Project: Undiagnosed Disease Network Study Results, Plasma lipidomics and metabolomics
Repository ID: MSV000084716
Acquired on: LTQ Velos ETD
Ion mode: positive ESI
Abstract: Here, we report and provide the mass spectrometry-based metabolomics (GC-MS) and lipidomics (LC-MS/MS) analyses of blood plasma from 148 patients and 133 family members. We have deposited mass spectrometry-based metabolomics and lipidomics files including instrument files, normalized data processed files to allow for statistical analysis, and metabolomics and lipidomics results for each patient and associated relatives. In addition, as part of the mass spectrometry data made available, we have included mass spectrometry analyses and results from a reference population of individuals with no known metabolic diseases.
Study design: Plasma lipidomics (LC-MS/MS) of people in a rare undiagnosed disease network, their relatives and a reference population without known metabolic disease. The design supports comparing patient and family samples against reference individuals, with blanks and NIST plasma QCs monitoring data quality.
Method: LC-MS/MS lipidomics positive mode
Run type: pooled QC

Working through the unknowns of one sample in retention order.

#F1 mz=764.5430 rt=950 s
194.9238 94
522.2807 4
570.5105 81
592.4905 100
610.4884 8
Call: Tentative composition C40H79NO10P+. A better scan would help confirm this.

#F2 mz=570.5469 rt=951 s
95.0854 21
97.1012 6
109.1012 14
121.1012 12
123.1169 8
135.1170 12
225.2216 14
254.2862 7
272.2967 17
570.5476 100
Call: Fragments with one fitting formula: 135.1170 C10H15+, 123.1169 C9H15+, 121.1012 C9H13+, 109.1012 C8H13+, 97.1012 C7H13+, 95.0854 C7H11+. Formula: undetermined. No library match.

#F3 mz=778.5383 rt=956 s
183.9998 100 C3H7NO6P+
718.4286 10
778.5471 5 C44H77NO8P+ precursor
Call: Likely the lipid PC 36:6 (C44H76NO8P, [M+H]+).

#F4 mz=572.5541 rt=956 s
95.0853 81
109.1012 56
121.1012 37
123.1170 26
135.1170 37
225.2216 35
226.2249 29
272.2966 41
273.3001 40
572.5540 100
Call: Fragments with one fitting formula: 135.1170 C10H15+, 123.1170 C9H15+, 121.1012 C9H13+, 109.1012 C8H13+, 95.0853 C7H11+. Formula: undetermined. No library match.

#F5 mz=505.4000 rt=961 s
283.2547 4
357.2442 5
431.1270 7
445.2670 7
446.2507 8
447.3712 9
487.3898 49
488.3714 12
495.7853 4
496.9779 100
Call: Tentative composition C30H53N2O4+. Much of the strong signal is not assigned to this ion.

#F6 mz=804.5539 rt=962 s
184.0073 100
620.4634 11 C33H67NO7P+
621.4423 6
743.5317 7
744.4705 63 C43H69O8P+•
745.4562 28
786.5454 5 C46H77NO7P+ loss of H2O
Call: Tentatively the lipid PC 38:7 (C46H78NO8P, [M+H]+).

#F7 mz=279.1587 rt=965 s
149.0234 100 C8H5O3+
Call: C16H23O4+; most likely C16H22O4 as [M+H]+. No structure assigned. Likely class: Benzene and substituted derivatives. A better scan would help confirm this.
Chance of each structure for C16H22O4 [M+H]+: Dibutyl phthalate, CCCCOC(=O)c1ccccc1C(=O)OCCCC 0.25 | Diisobutyl phthalate, CC(C)COC(=O)c1ccccc1C(=O)OCC(C)C 0.06 | Octyl hydrogen phthalate, CCCCCCCCOC(=O)c1ccccc1C(=O)O 0.05 | none of these 0.64

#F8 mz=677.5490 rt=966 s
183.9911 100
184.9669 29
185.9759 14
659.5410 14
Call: Reads as inorganic or metal-containing ion. A better scan would help confirm this.

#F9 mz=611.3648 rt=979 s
443.1774 16 C28H28O3P+
499.2401 100 C32H36O3P+
555.3030 18 C36H44O3P+ loss of C4H8
Call: Tentative composition C40H52O3P+. Likely class: Benzene and substituted derivatives.
Chance of each structure for C40H51O3P [M+H]+: CC(C)(C)c1ccc(OP(Oc2ccc(-c3ccccc3)cc2)Oc2ccc(C(C)(C)C)cc2C(C)(C)C)c(C(C)(C)C)c1 (in silico) 0.10 | none of these 0.90

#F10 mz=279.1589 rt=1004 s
149.0235 100 C8H5O3+
Call: C16H23O4+; most likely C16H22O4 as [M+H]+. No structure assigned. A better scan would help confirm this.
Chance of each structure for C16H22O4 [M+H]+: Dibutyl phthalate, CCCCOC(=O)c1ccccc1C(=O)OCCCC 0.25 | Diisobutyl phthalate, CC(C)COC(=O)c1ccccc1C(=O)OCC(C)C 0.05 | Octyl hydrogen phthalate, CCCCCCCCOC(=O)c1ccccc1C(=O)O 0.03 | none of these 0.67

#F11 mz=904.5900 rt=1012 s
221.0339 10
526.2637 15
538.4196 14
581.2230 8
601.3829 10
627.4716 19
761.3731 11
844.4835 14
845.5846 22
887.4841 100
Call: Tentative composition C47H87NO13P+. Much of the strong signal is not assigned to this ion.

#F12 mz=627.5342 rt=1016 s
91.0540 18 C7H7+
93.0697 11 C7H9+
95.0853 31 C7H11+
105.0698 15 C8H9+
109.1012 19 C8H13+
119.0855 24 C9H11+
133.1012 18 C10H13+
203.1797 22 C15H23+
341.3054 100 C21H41O3+
627.5350 42 C41H71O4+ precursor
Call: Tentative composition C41H71O4+.

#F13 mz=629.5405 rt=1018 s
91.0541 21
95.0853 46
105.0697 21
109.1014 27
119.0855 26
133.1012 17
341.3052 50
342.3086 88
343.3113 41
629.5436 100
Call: Tentative composition C41H71O4+. Likely class: Glycerolipids. The selected precursor is its M+2 isotope peak.

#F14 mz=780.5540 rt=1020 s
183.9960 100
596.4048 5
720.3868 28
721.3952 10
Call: Tentative composition C44H79NO8P+.

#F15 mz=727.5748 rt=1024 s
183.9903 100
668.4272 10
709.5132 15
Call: Tentative composition C41H80N2O6P+. A better scan would help confirm this.

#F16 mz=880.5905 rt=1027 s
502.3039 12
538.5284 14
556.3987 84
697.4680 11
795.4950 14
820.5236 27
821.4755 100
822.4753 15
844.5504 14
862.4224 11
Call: Tentative composition C45H87NO13P+. A better scan would help confirm this.

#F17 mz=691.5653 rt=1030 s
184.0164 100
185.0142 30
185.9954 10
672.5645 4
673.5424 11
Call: Reads as inorganic or metal-containing ion. A better scan would help confirm this.

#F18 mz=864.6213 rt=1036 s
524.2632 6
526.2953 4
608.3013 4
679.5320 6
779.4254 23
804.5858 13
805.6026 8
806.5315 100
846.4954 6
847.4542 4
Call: Tentative composition C46H90NO11S+. A better scan would help confirm this. Much of the strong signal is not assigned to this ion.

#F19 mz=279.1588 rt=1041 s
149.0235 100 C8H5O3+
Call: C16H23O4+; most likely C16H22O4 as [M+H]+. No structure assigned. Likely class: Benzene and substituted derivatives.
Chance of each structure for C16H22O4 [M+H]+: Dibutyl phthalate, CCCCOC(=O)c1ccccc1C(=O)OCCCC 0.27 | Diisobutyl phthalate, CC(C)COC(=O)c1ccccc1C(=O)OCC(C)C 0.05 | Octyl hydrogen phthalate, CCCCCCCCOC(=O)c1ccccc1C(=O)O 0.05 | none of these 0.63

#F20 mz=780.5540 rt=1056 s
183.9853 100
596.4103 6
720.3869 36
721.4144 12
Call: Tentative composition C44H79NO8P+. Much of the strong signal is not assigned to this ion.

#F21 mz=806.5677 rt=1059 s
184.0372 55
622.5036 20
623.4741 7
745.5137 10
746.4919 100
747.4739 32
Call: Tentative composition C46H81NO8P+. A better scan would help confirm this.

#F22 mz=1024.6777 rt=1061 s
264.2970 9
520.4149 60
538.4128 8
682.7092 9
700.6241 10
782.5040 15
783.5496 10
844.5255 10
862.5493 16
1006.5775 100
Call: Tentative composition C52H98NO18+. A better scan would help confirm this. Much of the strong signal is not assigned to this ion.

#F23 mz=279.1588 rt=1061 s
149.0234 100 C8H5O3+
Call: C16H23O4+; most likely C16H22O4 as [M+H]+. No structure assigned. Likely class: Benzene and substituted derivatives.
Chance of each structure for C16H22O4 [M+H]+: Diisobutyl phthalate, CC(C)COC(=O)c1ccccc1C(=O)OCC(C)C 0.27 | Dibutyl phthalate, CCCCOC(=O)c1ccccc1C(=O)OCCCC 0.06 | Octyl hydrogen phthalate, CCCCCCCCOC(=O)c1ccccc1C(=O)O 0.05 | none of these 0.62

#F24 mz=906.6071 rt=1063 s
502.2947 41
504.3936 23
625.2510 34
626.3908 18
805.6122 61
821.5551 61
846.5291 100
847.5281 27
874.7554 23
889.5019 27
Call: Tentative composition C47H89NO13P+. Another ion of the same compound would help confirm this.

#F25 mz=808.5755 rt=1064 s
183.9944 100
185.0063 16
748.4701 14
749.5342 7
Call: Likely the lipid PC 38:6 (C46H80NO8P, [M+H]+). The selected precursor is its M+2 isotope peak.

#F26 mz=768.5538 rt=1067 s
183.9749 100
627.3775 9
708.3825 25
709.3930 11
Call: Tentative composition C43H79NO8P+. Much of the strong signal is not assigned to this ion.

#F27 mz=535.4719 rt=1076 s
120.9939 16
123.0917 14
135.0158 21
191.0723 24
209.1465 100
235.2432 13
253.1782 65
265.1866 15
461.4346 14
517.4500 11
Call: Ion formula C34H63O4+; adduct and structure open. A better scan would help confirm this. Much of the strong signal is not assigned to this ion.

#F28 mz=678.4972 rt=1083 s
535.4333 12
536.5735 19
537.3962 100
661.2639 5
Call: Ion formula C36H71NO8P+; adduct and structure open. The selected precursor is its M+2 isotope peak.

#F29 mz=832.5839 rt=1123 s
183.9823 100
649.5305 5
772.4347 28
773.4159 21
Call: Tentative composition C48H83NO8P+. A better scan would help confirm this. Much of the strong signal is not assigned to this ion.

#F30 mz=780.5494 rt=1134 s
146.9819 60 C2H5NaO4P+
183.9536 5
321.9659 4
331.8085 4
496.2587 4
575.5052 26 C37H67O4+
597.4848 100
721.4788 73 C39H71NaO8P+ loss of C3H9N
732.8774 5
780.5497 36 C42H80NNaO8P+ precursor
Call: C42H80NNaO8P+; most likely C42H80NO8P as [M+Na]+. No structure assigned. Likely class: Glycerophospholipids.

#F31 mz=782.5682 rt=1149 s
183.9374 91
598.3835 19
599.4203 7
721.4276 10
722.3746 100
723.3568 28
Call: Tentative composition C44H81NO8P+. Much of the strong signal is not assigned to this ion.

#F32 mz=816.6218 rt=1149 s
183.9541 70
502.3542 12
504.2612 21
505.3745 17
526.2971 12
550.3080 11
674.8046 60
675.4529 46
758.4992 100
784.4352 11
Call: Tentative composition C44H87N3O8P+. Another ion of the same compound would help confirm this. Much of the strong signal is not assigned to this ion.

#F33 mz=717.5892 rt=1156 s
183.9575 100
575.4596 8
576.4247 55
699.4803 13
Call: Tentative composition C40H82N2O6P+. A better scan would help confirm this. Much of the strong signal is not assigned to this ion.

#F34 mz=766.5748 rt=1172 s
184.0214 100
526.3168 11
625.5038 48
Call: Tentative composition C44H81NO7P+. A better scan would help confirm this. Much of the strong signal is not assigned to this ion.
